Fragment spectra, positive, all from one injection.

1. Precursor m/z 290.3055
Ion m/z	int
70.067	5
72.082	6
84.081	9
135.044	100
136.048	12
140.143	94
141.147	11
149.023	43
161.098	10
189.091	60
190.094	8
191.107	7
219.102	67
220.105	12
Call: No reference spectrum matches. Formula: undetermined. Fragments with one fitting formula: 84.081 C5H10N+, 72.082 C4H10N+. It comes off at 5.8 min.

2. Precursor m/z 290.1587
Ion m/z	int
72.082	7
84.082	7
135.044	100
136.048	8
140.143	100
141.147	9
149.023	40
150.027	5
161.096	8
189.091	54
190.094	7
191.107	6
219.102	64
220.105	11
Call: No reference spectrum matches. Formula: undetermined. Fragments with one fitting formula: 140.143 C9H18N+, 84.082 C5H10N+, 72.082 C4H10N+. It comes off at 5.8 min.

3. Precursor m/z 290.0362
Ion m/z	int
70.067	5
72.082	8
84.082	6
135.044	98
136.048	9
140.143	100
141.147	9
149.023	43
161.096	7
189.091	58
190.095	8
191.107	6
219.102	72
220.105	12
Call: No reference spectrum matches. Formula: undetermined. Fragments with one fitting formula: 84.082 C5H10N+, 72.082 C4H10N+, 70.067 C4H8N+. It comes off at 5.8 min.

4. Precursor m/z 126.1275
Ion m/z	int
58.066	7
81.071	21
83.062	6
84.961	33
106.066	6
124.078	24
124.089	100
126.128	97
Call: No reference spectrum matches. Formula: undetermined. Neutral losses: C2H7N to 81.071. Fragments with one fitting formula: 81.071 C6H9+, 58.066 C3H8N+. It comes off at 5.5 min.

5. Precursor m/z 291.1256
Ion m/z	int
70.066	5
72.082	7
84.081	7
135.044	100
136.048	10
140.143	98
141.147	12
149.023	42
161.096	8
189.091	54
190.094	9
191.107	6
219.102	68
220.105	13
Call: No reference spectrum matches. Formula: undetermined. Fragments with one fitting formula: 84.081 C5H10N+, 72.082 C4H10N+, 70.066 C4H8N+. It comes off at 5.8 min.

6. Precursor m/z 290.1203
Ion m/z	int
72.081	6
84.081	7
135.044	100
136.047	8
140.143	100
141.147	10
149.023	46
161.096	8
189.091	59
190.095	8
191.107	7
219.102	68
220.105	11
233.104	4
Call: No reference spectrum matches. Formula: undetermined. Fragments with one fitting formula: 84.081 C5H10N+, 72.081 C4H10N+. It comes off at 5.8 min.

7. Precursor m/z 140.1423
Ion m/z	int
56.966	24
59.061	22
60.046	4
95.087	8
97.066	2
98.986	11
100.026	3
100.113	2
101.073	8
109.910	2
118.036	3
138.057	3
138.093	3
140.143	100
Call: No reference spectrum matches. Formula: undetermined. It comes off at 5.8 min.

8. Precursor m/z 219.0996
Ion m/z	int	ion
55.019	2
90.977	12
119.051	9	C8H7O+
133.030	3	C8H5O2+
135.044	75	C8H7O2+
136.049	7
147.046	18	C9H7O2+
148.049	2
149.023	12	C8H5O3+
161.098	8	C11H13O+
189.091	80	C12H13O2+
190.097	14
217.105	19
219.102	100	C13H15O3+ precursor
Call: Tentative composition C13H15O3+. The call may need more than this one scan. It comes off at 5.8 min.

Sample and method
Species named by the depositors: Law enforcement seizures, Powder
Study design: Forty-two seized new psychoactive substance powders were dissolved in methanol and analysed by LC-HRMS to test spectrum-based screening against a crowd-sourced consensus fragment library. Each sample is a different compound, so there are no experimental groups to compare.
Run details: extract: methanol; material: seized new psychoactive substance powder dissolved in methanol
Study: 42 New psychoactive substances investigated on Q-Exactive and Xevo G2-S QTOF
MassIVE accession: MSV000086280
